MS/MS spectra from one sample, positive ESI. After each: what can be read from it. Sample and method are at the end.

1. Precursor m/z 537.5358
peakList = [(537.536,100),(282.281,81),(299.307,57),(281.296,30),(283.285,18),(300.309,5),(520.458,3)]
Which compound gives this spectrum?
Tentatively N-[2-(hexadecanoylamino)ethyl]hexadecanamide, CCCCCCCCCCCCCCCC(=O)NCCNC(=O)CCCCCCCCCCCCCCC or a related isomer (C34H68N2O2, [M+H]+). Class: Fatty Acyls. Retention time: 360 s.
Structure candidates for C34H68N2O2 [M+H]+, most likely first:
  N-[2-(hexadecanoylamino)ethyl]hexadecanamide, CCCCCCCCCCCCCCCC(=O)NCCNC(=O)CCCCCCCCCCCCCCC, p=65%
  something else, p=35%
Peak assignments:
  281.296 C18H37N2+
  282.281 C18H36NO+
  299.307 C18H39N2O+
  537.536 C34H69N2O2+ precursor

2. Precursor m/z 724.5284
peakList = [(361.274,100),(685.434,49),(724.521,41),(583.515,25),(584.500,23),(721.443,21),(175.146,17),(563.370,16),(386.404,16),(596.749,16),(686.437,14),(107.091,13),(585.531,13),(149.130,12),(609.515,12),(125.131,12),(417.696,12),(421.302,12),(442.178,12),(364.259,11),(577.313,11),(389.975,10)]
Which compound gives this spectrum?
Best ion formula, uncertain: C41H75NO7P+. Retention time: 353 s.

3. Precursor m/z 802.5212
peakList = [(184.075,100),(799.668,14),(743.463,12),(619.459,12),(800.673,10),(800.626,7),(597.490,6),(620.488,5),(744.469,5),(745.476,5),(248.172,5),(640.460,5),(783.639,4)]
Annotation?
Best ion formula, uncertain: C42H77NO11P+. Retention time: 364 s.

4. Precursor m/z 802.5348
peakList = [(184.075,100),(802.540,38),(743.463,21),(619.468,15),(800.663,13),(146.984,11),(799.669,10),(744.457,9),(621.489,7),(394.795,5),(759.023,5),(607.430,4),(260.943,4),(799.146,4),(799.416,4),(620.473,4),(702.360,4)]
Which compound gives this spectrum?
Best ion formula, uncertain: C46H77NO8P+. Class: Glycerophospholipids. Retention time: 366 s.
Peak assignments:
  146.984 C4H4O4P+
  743.463 C43H68O8P+ (C3H9N lost)
  744.457 C42H67NO8P+ (C4H10 lost)
  802.540 C46H77NO8P+ precursor

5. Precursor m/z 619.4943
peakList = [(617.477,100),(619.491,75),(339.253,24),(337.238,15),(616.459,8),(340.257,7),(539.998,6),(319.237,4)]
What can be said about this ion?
Best ion formula, uncertain: C36H68NaO6+. Another ion of the same compound would help confirm this. Retention time: 353 s.

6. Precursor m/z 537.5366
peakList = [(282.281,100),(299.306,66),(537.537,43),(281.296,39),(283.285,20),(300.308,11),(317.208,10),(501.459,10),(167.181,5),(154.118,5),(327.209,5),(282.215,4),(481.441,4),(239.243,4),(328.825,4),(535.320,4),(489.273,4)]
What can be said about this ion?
Tentatively N-[2-(hexadecanoylamino)ethyl]hexadecanamide, CCCCCCCCCCCCCCCC(=O)NCCNC(=O)CCCCCCCCCCCCCCC or a related isomer (C34H68N2O2, [M+H]+). Class: Fatty Acyls. This scan alone may not settle the call. Retention time: 359 s.
Structure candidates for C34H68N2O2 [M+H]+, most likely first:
  N-[2-(hexadecanoylamino)ethyl]hexadecanamide, CCCCCCCCCCCCCCCC(=O)NCCNC(=O)CCCCCCCCCCCCCCC, p=63%
  something else, p=37%
Peak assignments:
  167.181 C12H23+
  281.296 C18H37N2+
  282.281 C18H36NO+
  299.306 C18H39N2O+
  537.537 C34H69N2O2+ precursor

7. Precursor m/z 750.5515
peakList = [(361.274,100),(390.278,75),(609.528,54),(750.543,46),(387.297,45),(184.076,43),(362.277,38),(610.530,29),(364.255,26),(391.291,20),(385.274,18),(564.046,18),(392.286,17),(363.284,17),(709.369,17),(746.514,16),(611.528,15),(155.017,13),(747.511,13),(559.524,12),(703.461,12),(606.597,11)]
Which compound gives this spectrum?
Best ion formula, uncertain: C43H77NO7P+. This scan alone may not settle the call. Retention time: 362 s.
Peak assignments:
  361.274 C23H37O3+
  609.528 C41H69O3+
  610.530 C37H73NO3P+
  750.543 C43H77NO7P+ precursor

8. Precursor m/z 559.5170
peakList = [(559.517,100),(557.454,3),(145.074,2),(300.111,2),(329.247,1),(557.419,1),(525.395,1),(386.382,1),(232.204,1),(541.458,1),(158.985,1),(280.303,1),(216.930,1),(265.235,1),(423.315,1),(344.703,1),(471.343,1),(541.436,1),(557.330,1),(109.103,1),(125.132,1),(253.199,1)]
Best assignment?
Ion formula C34H68N2NaO2+; adduct and structure open. Another ion of the same compound would help confirm this. Retention time: 359 s.

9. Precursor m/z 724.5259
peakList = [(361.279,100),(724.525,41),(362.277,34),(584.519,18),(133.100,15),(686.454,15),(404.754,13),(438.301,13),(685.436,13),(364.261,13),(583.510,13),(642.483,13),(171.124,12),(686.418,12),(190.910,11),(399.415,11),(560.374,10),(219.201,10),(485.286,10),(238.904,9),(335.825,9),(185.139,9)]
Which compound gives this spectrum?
Best ion formula, uncertain: C41H75NO7P+. Class: Glycerophospholipids. Retention time: 361 s.
Peak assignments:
  133.100 C10H13+
  438.301 C21H45NO6P+
  560.374 C29H55NO7P+
  583.510 C39H67O3+
  642.483 C36H69NO6P+ (C5H6O lost)
  724.525 C41H75NO7P+ precursor

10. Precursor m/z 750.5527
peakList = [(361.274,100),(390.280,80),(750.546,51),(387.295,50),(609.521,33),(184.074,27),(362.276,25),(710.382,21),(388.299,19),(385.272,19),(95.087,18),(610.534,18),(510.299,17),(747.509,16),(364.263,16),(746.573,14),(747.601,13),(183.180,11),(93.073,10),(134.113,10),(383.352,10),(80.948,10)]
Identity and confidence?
Best ion formula, uncertain: C43H77NO7P+. Class: Glycerophospholipids. This scan alone may not settle the call. Retention time: 364 s.
Peak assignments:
  95.087 C7H11+
  361.274 C23H37O3+
  383.352 C24H47O3+
  510.299 C27H45NO6P+
  750.546 C43H77NO7P+ precursor

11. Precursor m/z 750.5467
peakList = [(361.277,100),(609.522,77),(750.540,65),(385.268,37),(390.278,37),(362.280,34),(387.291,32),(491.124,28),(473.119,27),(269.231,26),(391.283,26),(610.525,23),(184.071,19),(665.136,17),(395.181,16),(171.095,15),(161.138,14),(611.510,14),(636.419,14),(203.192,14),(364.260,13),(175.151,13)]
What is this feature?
Best ion formula, uncertain: C43H77NO7P+. Retention time: 356 s.

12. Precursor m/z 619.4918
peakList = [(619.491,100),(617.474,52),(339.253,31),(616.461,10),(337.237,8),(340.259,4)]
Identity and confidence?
Best ion formula, uncertain: C36H68NaO6+. Another ion of the same compound would help confirm this. Retention time: 355 s.

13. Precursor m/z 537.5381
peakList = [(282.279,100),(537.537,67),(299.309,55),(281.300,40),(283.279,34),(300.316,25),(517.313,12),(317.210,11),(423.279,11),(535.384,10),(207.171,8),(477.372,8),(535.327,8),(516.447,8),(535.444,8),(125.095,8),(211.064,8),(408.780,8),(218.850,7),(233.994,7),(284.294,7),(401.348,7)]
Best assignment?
Tentatively N-[2-(hexadecanoylamino)ethyl]hexadecanamide, CCCCCCCCCCCCCCCC(=O)NCCNC(=O)CCCCCCCCCCCCCCC or a related isomer (C34H68N2O2, [M+H]+). Class: Fatty Acyls. This scan alone may not settle the call. Retention time: 358 s.
Structure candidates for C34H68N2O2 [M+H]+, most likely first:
  N-[2-(hexadecanoylamino)ethyl]hexadecanamide, CCCCCCCCCCCCCCCC(=O)NCCNC(=O)CCCCCCCCCCCCCCC, p=63%
  something else, p=37%
Peak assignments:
  125.095 C8H13O+
  282.279 C18H36NO+
  284.294 C18H38NO+
  299.309 C18H39N2O+
  537.537 C34H69N2O2+ precursor

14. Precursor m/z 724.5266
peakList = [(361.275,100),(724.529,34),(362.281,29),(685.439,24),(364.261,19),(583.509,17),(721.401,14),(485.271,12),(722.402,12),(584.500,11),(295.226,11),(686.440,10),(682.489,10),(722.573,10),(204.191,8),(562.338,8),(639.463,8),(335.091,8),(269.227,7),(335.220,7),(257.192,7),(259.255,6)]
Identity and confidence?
Likely the lipid PE O-36:5 (C41H74NO7P, [M+H]+). Retention time: 354 s.
Peak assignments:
  257.192 C18H25O+
  269.227 C20H29+
  295.226 C18H31O3+
  335.220 C20H31O4+
  361.275 C23H37O3+
  485.271 C25H42O7P+
  583.509 C39H67O3+
  724.529 C41H75NO7P+ precursor

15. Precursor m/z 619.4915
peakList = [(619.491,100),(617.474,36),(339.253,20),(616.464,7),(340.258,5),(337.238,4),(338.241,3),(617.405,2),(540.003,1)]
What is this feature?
Best ion formula, uncertain: C36H68NaO6+. Another ion of the same compound would help confirm this. Retention time: 357 s.

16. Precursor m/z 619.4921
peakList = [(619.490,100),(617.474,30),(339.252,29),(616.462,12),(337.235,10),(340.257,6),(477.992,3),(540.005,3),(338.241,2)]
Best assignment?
Best ion formula, uncertain: C36H68NaO6+. Another ion of the same compound would help confirm this. Retention time: 356 s.

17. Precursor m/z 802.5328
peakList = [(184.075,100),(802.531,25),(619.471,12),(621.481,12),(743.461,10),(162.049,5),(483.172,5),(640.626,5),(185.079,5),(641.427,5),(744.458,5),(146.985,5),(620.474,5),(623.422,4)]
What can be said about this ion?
A weak lead: PC 38:8, C46H76NO8P, [M+H]+. Retention time: 360 s.
Peak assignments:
  146.985 C4H4O4P+
  623.422 C39H60O4P+
  743.461 C43H68O8P+ (C3H9N lost)
  744.458 C42H67NO8P+ (C4H10 lost)
  802.531 C46H77NO8P+ precursor

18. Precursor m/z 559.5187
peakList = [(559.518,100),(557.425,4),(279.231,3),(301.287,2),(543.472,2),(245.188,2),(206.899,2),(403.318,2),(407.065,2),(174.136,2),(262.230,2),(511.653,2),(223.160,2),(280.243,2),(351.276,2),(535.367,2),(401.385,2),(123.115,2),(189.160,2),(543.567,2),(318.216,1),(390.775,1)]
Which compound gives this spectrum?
Ion formula C34H68N2NaO2+; adduct and structure open. Another ion of the same compound would help confirm this. Retention time: 358 s.

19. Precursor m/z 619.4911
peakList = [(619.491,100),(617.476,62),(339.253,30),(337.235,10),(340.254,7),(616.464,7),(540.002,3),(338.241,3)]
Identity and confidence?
Ranked ion formulas (unconfirmed): C33H67N2O8+ (71% of fragment height). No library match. Retention time: 354 s.

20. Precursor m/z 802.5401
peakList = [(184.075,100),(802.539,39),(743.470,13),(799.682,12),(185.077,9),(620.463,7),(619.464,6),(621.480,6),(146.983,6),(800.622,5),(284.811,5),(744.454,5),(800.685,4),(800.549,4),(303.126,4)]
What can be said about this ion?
Likely the lipid PC 38:8 (C46H76NO8P, [M+H]+). Retention time: 363 s.
Peak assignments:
  146.983 C4H4O4P+
  743.470 C43H68O8P+ (C3H9N lost)
  744.454 C42H67NO8P+ (C4H10 lost)
  802.539 C46H77NO8P+ precursor

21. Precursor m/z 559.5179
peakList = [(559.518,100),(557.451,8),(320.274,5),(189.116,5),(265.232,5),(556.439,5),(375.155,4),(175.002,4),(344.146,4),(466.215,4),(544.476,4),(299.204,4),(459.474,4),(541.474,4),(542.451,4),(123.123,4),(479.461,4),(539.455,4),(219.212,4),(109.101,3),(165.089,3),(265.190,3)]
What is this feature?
Best ion formula, uncertain: C34H68N2NaO2+. Another ion of the same compound would help confirm this. Retention time: 358 s.

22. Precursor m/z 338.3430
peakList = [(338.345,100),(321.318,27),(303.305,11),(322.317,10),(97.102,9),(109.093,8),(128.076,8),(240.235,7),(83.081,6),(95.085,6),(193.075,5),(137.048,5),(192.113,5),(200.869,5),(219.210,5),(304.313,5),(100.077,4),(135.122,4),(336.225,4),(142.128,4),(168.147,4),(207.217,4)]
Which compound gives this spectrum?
Likely the lipid FA 22:1 amide (C22H43NO, [M+H]+). Retention time: 353 s.

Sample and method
Sample origin: Homo sapiens
Instrument: maXis
Preparation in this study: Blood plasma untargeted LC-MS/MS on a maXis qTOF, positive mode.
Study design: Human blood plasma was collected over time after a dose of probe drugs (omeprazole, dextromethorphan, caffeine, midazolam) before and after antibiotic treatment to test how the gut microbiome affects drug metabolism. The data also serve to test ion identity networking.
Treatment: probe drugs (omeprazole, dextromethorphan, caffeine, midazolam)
Time: 060 min after dosing
Method: LC-MS/MS positive mode maXis
Clinical group: before antibiotics
Material: blood plasma
Project: INN - Drug Metabolism Blood
Repository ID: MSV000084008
